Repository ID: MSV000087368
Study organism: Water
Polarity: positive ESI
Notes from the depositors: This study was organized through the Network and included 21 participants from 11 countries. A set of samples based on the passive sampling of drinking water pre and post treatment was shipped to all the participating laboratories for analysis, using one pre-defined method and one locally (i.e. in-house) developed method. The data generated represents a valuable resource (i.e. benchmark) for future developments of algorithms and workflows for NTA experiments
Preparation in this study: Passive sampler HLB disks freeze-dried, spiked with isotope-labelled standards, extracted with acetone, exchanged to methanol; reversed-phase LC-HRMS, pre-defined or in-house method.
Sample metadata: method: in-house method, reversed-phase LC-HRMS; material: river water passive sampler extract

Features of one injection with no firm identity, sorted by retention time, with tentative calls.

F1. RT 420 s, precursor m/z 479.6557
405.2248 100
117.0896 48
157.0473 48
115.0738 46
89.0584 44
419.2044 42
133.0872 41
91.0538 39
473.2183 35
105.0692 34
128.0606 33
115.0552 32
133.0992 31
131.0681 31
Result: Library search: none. No formula scored well. By mass alone: 91.0538 C7H7+. Commonly read as 91.0538 (benzyl or tropylium), though other structures fit.

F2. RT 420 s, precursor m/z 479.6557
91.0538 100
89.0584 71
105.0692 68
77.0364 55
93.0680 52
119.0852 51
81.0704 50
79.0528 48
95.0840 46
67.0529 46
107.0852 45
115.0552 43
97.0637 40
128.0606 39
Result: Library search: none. No formula scored well. By mass alone: 119.0852 C9H11+, 107.0852 C8H11+, 91.0538 C7H7+, 81.0704 C6H9+. Commonly read as 91.0538 (benzyl or tropylium), though other structures fit.

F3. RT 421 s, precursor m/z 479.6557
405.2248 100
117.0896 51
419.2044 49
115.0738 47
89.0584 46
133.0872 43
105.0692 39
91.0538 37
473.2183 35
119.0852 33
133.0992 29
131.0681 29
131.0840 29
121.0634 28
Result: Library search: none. No formula scored well. By mass alone: 119.0852 C9H11+, 91.0538 C7H7+. Commonly read as 91.0538 (benzyl or tropylium), though other structures fit.
